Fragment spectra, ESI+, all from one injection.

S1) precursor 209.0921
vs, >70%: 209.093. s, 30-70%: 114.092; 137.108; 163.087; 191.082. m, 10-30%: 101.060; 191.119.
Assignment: C10H13N2O3+; most likely C10H12N2O3 as [M+H]+. No structure assigned. Collision energy 30.
Fragment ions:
101.060 C5H9O2+
137.108 C8H13N2+ (loss of C2O3)
163.087 C9H11N2O+ (loss of CH2O2)
191.082 C10H11N2O2+ (loss of H2O)
209.093 precursor

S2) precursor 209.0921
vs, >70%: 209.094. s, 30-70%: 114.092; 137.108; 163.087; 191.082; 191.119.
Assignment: C10H13N2O3+; most likely C10H12N2O3 as [M+H]+. No structure assigned. This scan alone may not settle the call. Collision energy 30.
Fragment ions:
137.108 C8H13N2+ (loss of C2O3)
163.087 C9H11N2O+ (loss of CH2O2)
191.082 C10H11N2O2+ (loss of H2O)
209.094 precursor

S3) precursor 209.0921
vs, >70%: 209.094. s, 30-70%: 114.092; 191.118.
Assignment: Best ion formula, uncertain: C10H13N2O3+. This scan alone may not settle the call. Collision energy 30.

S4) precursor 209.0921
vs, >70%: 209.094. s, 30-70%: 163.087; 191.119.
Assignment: Best ion formula, uncertain: C10H13N2O3+. This scan alone may not settle the call. Collision energy 30.

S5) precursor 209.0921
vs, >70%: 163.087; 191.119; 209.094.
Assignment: Best ion formula, uncertain: C10H13N2O3+. This scan alone may not settle the call. Collision energy 30.

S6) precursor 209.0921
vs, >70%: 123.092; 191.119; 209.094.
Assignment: C10H13N2O3+; most likely C10H12N2O3 as [M+H]+. No structure assigned. This scan alone may not settle the call. Collision energy 30.
Fragment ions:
123.092 C7H11N2+ (loss of C3H2O3)
209.094 precursor

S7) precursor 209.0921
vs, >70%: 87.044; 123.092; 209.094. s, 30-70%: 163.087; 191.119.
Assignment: C10H13N2O3+; most likely C10H12N2O3 as [M+H]+. No structure assigned. This scan alone may not settle the call. Collision energy 30.
Fragment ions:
87.044 C4H7O2+
123.092 C7H11N2+ (loss of C3H2O3)
163.087 C9H11N2O+ (loss of CH2O2)
209.094 precursor

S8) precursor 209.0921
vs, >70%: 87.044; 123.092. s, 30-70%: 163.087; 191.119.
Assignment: C10H13N2O3+; most likely C10H12N2O3 as [M+H]+. No structure assigned. This scan alone may not settle the call. Collision energy 30.
Fragment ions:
87.044 C4H7O2+
123.092 C7H11N2+ (loss of C3H2O3)
163.087 C9H11N2O+ (loss of CH2O2)

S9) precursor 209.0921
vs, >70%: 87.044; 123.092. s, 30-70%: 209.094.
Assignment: C10H13N2O3+; most likely C10H12N2O3 as [M+H]+. No structure assigned. This scan alone may not settle the call. Collision energy 30.
Fragment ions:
87.044 C4H7O2+
123.092 C7H11N2+ (loss of C3H2O3)
209.094 precursor

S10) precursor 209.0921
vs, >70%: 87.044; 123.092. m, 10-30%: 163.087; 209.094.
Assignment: C10H13N2O3+; most likely C10H12N2O3 as [M+H]+. No structure assigned. This scan alone may not settle the call. Collision energy 30.
Fragment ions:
87.044 C4H7O2+
123.092 C7H11N2+ (loss of C3H2O3)
163.087 C9H11N2O+ (loss of CH2O2)
209.094 precursor

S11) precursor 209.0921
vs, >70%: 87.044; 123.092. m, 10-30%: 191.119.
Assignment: C10H13N2O3+; most likely C10H12N2O3 as [M+H]+. No structure assigned. Collision energy 30.
Fragment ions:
87.044 C4H7O2+
123.092 C7H11N2+ (loss of C3H2O3)

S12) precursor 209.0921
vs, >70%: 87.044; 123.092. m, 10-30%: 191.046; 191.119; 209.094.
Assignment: C10H13N2O3+; most likely C10H12N2O3 as [M+H]+. No structure assigned. Collision energy 30.
Fragment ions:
87.044 C4H7O2+
123.092 C7H11N2+ (loss of C3H2O3)
209.094 precursor

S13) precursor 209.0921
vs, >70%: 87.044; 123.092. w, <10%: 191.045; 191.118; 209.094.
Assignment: C10H13N2O3+; most likely C10H12N2O3 as [M+H]+. No structure assigned. Collision energy 30.
Fragment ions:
87.044 C4H7O2+
123.092 C7H11N2+ (loss of C3H2O3)
209.094 precursor

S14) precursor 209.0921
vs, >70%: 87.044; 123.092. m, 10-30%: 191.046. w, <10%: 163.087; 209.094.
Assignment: Best ion formula, uncertain: C10H13N2O3+. This scan alone may not settle the call. Collision energy 30.
Fragment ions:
87.044 C4H7O2+
123.092 C7H11N2+ (loss of C3H2O3)
163.087 C9H11N2O+ (loss of CH2O2)
209.094 precursor

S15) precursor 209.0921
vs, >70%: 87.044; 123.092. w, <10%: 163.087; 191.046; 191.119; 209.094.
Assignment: C10H13N2O3+; most likely C10H12N2O3 as [M+H]+. No structure assigned. Collision energy 30.
Fragment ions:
87.044 C4H7O2+
123.092 C7H11N2+ (loss of C3H2O3)
163.087 C9H11N2O+ (loss of CH2O2)
209.094 precursor

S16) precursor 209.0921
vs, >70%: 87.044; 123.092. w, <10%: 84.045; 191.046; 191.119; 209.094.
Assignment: C10H13N2O3+; most likely C10H12N2O3 as [M+H]+. No structure assigned. Collision energy 30.
Fragment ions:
84.045 C4H6NO+
87.044 C4H7O2+
123.092 C7H11N2+ (loss of C3H2O3)
209.094 precursor

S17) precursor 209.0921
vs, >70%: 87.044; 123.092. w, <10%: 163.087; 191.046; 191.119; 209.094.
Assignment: C10H13N2O3+; most likely C10H12N2O3 as [M+H]+. No structure assigned. Collision energy 30.
Fragment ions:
87.044 C4H7O2+
123.092 C7H11N2+ (loss of C3H2O3)
163.087 C9H11N2O+ (loss of CH2O2)
209.094 precursor

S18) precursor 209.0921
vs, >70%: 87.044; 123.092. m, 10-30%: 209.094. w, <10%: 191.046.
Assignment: C10H13N2O3+; most likely C10H12N2O3 as [M+H]+. No structure assigned. This scan alone may not settle the call. Collision energy 30.
Fragment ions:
87.044 C4H7O2+
123.092 C7H11N2+ (loss of C3H2O3)
209.094 precursor

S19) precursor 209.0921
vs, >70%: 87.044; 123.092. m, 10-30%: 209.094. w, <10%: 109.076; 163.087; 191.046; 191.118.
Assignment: C10H13N2O3+; most likely C10H12N2O3 as [M+H]+. No structure assigned. Collision energy 30.
Fragment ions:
87.044 C4H7O2+
109.076 C6H9N2+
123.092 C7H11N2+ (loss of C3H2O3)
163.087 C9H11N2O+ (loss of CH2O2)
209.094 precursor

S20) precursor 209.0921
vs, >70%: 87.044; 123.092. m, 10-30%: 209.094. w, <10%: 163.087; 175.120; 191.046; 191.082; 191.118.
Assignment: C10H13N2O3+; most likely C10H12N2O3 as [M+H]+. No structure assigned. Collision energy 30.
Fragment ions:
87.044 C4H7O2+
123.092 C7H11N2+ (loss of C3H2O3)
163.087 C9H11N2O+ (loss of CH2O2)
191.082 C10H11N2O2+ (loss of H2O)
209.094 precursor

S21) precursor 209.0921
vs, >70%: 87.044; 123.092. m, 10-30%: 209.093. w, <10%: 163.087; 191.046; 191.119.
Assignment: C10H13N2O3+; most likely C10H12N2O3 as [M+H]+. No structure assigned. Collision energy 30.
Fragment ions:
87.044 C4H7O2+
123.092 C7H11N2+ (loss of C3H2O3)
163.087 C9H11N2O+ (loss of CH2O2)
209.093 precursor

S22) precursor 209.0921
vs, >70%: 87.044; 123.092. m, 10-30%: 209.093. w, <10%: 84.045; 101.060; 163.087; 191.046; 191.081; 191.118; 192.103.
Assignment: C10H13N2O3+; most likely C10H12N2O3 as [M+H]+. No structure assigned. Collision energy 30.
Fragment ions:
84.045 C4H6NO+
87.044 C4H7O2+
101.060 C5H9O2+
123.092 C7H11N2+ (loss of C3H2O3)
163.087 C9H11N2O+ (loss of CH2O2)
209.093 precursor

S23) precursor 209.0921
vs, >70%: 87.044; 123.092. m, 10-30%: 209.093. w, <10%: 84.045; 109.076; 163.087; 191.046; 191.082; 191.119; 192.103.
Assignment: C10H13N2O3+; most likely C10H12N2O3 as [M+H]+. No structure assigned. Collision energy 30.
Fragment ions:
84.045 C4H6NO+
87.044 C4H7O2+
109.076 C6H9N2+
123.092 C7H11N2+ (loss of C3H2O3)
163.087 C9H11N2O+ (loss of CH2O2)
191.082 C10H11N2O2+ (loss of H2O)
209.093 precursor

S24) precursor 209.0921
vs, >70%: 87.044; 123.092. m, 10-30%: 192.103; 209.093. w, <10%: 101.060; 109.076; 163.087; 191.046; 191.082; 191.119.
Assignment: C10H13N2O3+; most likely C10H12N2O3 as [M+H]+. No structure assigned. Collision energy 30.
Fragment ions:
87.044 C4H7O2+
101.060 C5H9O2+
109.076 C6H9N2+
123.092 C7H11N2+ (loss of C3H2O3)
163.087 C9H11N2O+ (loss of CH2O2)
191.082 C10H11N2O2+ (loss of H2O)
209.093 precursor

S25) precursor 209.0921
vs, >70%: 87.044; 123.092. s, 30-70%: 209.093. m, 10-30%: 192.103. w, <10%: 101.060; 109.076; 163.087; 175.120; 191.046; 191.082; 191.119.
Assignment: C10H13N2O3+; most likely C10H12N2O3 as [M+H]+. No structure assigned. Collision energy 30.
Fragment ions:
87.044 C4H7O2+
101.060 C5H9O2+
109.076 C6H9N2+
123.092 C7H11N2+ (loss of C3H2O3)
163.087 C9H11N2O+ (loss of CH2O2)
191.082 C10H11N2O2+ (loss of H2O)
209.093 precursor

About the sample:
Acquired on: Thermo Orbitrap Exploris 480
Clinical group: ME/CFS patient
Extract: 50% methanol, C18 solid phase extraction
Material: feces
Sample: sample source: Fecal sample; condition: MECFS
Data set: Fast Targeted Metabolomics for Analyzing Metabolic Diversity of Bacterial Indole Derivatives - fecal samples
